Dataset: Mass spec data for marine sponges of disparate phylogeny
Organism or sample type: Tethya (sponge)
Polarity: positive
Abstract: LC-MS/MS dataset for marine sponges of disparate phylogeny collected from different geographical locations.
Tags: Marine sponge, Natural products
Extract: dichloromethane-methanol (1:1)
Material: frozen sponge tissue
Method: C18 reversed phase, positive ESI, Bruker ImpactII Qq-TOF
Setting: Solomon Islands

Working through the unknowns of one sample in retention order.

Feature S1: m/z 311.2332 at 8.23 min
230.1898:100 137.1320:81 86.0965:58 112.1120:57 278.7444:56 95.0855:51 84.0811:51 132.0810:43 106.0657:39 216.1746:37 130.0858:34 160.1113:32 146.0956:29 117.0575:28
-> Formula candidates: C17H31N2O3+, score 0.79. The first would be C17H30N2O3 as [M+H]+. Under C17H31N2O3+: assigned ions: 230.1898 C16H24N+, 216.1746 C15H22N+, 160.1113 C11H14N+, 146.0956 C10H12N+, 132.0810 C9H10N+, 130.0858 C6H12NO2+, 112.1120 C7H14N+, 106.0657 C7H8N+, 95.0855 C7H11+, 86.0965 C5H12N+, 84.0811 C5H10N+. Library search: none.

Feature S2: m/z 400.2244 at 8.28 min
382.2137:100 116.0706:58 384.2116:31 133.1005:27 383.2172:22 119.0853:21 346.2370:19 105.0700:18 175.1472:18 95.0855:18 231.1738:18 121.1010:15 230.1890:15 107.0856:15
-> Ion formula probably C21H35ClNO4+. Confidence 0.53.
Peaks:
95.0855: C7H11+
105.0700: C8H9+
107.0856: C8H11+
116.0706: C5H10NO2+
119.0853: C9H11+
133.1005: C10H13+
175.1472: C13H19+
230.1890: C16H24N+ loss of C5H11ClO4
231.1738: C16H23O+ loss of C5H12ClNO3
346.2370: C21H32NO3+ loss of H3ClO
382.2137: C21H33ClNO3+ loss of H2O

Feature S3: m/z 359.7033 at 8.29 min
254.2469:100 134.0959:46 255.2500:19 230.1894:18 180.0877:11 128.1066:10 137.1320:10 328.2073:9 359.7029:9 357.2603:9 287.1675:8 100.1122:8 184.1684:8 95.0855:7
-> Low-mass fragments fit 134.0959 C9H12N+, 100.1122 C6H14N+, 95.0855 C7H11+. No formula scored well. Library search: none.

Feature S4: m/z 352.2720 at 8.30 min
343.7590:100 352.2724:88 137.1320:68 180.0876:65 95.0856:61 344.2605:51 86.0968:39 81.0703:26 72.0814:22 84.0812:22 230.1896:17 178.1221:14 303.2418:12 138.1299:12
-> Low-mass fragments fit 95.0856 C7H11+, 86.0968 C5H12N+, 84.0812 C5H10N+, 81.0703 C6H9+, 72.0814 C4H10N+. Commonly read as 86.0968 (leucine or isoleucine immonium), 84.0812 (lysine or pipecolate immonium), though other structures fit. No formula scored well. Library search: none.

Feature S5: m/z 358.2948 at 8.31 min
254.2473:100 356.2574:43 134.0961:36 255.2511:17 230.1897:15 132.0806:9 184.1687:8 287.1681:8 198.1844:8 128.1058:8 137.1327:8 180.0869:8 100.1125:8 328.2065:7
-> Ion formula probably C20H40NO4+. Confidence 0.66.
Peaks:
100.1125: C6H14N+
128.1058: C7H14NO+
132.0806: C9H10N+
134.0961: C9H12N+
184.1687: C11H22NO+ loss of C9H18O3
198.1844: C12H24NO+ loss of C8H16O3
254.2473: C16H32NO+ loss of C4H8O3

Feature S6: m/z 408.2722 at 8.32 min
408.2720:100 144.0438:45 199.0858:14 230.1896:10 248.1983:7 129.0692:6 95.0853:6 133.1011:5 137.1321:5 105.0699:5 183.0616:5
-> Low-mass fragments fit 133.1011 C10H13+, 105.0699 C8H9+, 95.0853 C7H11+. No formula scored well. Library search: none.

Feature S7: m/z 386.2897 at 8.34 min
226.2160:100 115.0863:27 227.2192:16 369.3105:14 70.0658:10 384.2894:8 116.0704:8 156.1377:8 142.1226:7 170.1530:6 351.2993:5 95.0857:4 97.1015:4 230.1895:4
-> Low-mass fragments fit 116.0704 C5H10NO2+, 115.0863 C5H11N2O+, 70.0658 C4H8N+. No formula scored well. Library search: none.

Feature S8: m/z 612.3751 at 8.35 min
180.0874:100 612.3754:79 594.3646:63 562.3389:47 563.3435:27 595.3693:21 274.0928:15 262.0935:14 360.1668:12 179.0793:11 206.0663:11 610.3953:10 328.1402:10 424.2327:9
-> Ion formula probably C33H50N5O6+. Confidence 0.56.
Peaks:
262.0935: C11H12N5O3+
274.0928: C12H12N5O3+
328.1402: C16H18N5O3+
360.1668: C17H22N5O4+
424.2327: C23H30N5O3+ loss of C10H20O3
562.3389: C32H44N5O4+ loss of CH6O2
594.3646: C33H48N5O5+ loss of H2O
612.3754: precursor
